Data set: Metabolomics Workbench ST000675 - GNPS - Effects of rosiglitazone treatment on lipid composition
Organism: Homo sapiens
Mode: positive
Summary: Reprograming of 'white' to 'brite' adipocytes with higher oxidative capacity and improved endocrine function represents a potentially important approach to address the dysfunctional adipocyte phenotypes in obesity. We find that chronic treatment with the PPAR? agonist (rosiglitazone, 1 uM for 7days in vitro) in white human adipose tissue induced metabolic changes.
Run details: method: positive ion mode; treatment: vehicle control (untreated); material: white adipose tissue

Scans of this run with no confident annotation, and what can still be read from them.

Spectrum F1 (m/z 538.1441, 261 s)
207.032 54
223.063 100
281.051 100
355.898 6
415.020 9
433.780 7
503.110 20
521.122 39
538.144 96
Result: Likely siloxane background ion. Estimated probability 0.95.

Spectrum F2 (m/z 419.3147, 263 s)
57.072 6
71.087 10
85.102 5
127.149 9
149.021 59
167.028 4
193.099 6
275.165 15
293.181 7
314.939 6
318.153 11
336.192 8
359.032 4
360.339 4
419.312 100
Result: Low-mass fragments fit 127.149 C9H19+, 85.102 C6H13+. No formula scored well. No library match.

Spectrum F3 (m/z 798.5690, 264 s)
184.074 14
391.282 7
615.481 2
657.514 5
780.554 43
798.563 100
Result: C44H81NO9P+; most likely C44H80NO9P as [M+H]+. No structure assigned. Likely class: Glycerophospholipids. Estimated probability 0.89.
Annotated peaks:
184.074 C5H15NO4P+
780.554 C44H79NO8P+ (H2O lost)
798.563 C44H81NO9P+ (precursor)

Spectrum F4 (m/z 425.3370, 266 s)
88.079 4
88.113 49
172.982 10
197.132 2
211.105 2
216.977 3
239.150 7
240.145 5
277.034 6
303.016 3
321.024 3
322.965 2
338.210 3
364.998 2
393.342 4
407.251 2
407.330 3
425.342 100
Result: Low-mass fragments fit 88.113 C5H14N+. Ranked ion formulas (unconfirmed): C24H45N2O4+ (score 0.49, explains 20%). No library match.

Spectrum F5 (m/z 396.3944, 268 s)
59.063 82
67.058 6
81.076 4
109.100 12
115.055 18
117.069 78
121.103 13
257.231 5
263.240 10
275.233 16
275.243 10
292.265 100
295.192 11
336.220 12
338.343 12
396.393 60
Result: Low-mass fragments fit 117.069 C9H9+, 115.055 C9H7+. No formula scored well. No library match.

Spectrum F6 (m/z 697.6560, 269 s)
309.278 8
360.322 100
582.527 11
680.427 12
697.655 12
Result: Ion formula C44H86N2NaO2+; adduct and structure open. This ion alone may not settle the call.

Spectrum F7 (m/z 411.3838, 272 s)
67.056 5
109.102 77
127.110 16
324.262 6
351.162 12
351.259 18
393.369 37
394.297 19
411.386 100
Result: Best ion formula, uncertain: C26H51O3+. This scan alone may not settle the call.

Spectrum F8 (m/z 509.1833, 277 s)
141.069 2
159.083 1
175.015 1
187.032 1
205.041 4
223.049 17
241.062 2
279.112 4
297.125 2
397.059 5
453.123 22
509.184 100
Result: Likely metal adduct ion. Estimated probability 0.66.

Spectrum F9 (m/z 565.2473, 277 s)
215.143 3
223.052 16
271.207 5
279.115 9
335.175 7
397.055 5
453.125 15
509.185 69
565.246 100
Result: Best ion formula, uncertain: C29H43O7P2+. Estimated probability 0.58.
Annotated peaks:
215.143 C15H19O+
223.052 C11H12O3P+
271.207 C19H27O+
279.115 C15H20O3P+
335.175 C12H33O6P2+
453.125 C21H27O7P2+
509.185 C25H35O7P2+ (C4H8 lost)
565.246 C29H43O7P2+ (precursor)

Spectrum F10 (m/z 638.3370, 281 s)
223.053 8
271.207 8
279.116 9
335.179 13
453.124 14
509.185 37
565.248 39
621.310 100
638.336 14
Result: Best ion formula, uncertain: C33H54NO7P2+. Estimated probability 0.59.
Annotated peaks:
223.053 C11H12O3P+
271.207 C19H27O+
453.124 C21H27O7P2+
509.185 C25H35O7P2+
565.248 C29H43O7P2+ (C4H11N lost)
621.310 C33H51O7P2+ (NH3 lost)
638.336 C33H54NO7P2+ (precursor)
Ranked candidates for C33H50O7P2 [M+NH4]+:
CC(C)(C)c1ccc(OP2OCC3(CO2)COP(=O)(Oc2ccc(C(C)(C)C)cc2C(C)(C)C)OC3)c(C(C)(C)C)c1: 0.37
none of these: 0.63

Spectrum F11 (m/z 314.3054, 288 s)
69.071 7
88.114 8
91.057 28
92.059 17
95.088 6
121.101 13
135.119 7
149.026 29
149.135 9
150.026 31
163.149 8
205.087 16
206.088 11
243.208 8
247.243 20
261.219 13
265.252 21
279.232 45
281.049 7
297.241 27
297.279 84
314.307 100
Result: Precursor loses NH3 to 297.279. No formula scored well. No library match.

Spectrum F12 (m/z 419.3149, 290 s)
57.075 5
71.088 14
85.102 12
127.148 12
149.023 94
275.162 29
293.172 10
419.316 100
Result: Best ion formula, uncertain: C26H43O4+. This ion alone may not settle the call. Estimated probability 0.82.
Annotated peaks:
85.102 C6H13+
127.148 C9H19+
149.023 C8H5O3+
419.316 C26H43O4+ (precursor)

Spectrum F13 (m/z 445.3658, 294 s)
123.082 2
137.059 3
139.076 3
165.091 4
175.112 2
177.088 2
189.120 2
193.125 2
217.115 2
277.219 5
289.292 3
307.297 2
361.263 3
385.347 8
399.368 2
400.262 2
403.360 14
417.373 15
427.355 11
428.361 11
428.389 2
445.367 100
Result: Best ion formula, uncertain: C29H49O3+. This scan alone may not settle the call.

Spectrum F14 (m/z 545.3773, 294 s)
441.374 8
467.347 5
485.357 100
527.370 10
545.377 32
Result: Best ion formula, uncertain: C31H54NaO6+. This scan alone may not settle the call.

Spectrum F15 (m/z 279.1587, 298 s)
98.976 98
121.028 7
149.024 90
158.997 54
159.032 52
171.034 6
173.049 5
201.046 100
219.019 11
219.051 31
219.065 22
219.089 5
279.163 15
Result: Probably not a sample metabolite as such: calcium adduct ion, CaC10H27N2O4+. Estimated probability 0.73.

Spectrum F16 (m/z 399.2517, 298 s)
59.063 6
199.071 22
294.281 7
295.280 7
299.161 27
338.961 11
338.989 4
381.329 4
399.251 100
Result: Ion formula C18H40O7P+; adduct and structure open. This scan alone may not settle the call.

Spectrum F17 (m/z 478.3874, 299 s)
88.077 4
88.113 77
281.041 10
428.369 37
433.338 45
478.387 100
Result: Best ion formula, uncertain: C29H52NO4+. This scan alone may not settle the call.

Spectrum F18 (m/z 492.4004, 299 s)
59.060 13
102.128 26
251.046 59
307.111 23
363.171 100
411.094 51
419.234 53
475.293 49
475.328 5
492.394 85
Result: Low-mass fragments fit 102.128 C6H16N+, 59.060 C2H7N2+. No formula scored well. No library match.

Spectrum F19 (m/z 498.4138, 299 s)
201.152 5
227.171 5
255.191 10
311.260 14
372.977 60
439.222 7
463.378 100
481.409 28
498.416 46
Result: Best ion formula, uncertain: C29H56NO5+.
Annotated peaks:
311.260 C19H35O3+
463.378 C29H51O4+ (H2O + NH3 lost)
498.416 C29H56NO5+ (precursor)

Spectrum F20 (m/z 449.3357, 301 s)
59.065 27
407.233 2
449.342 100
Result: Best ion formula, uncertain: C29H46NaO2+. This ion alone may not settle the call.

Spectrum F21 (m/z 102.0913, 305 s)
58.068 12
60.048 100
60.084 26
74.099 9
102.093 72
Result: Best ion formula, uncertain: C5H12NO+.

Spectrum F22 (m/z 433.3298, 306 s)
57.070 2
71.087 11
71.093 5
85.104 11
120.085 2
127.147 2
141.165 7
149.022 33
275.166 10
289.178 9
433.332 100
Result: Best ion formula, uncertain: C27H45O4+. This scan alone may not settle the call.
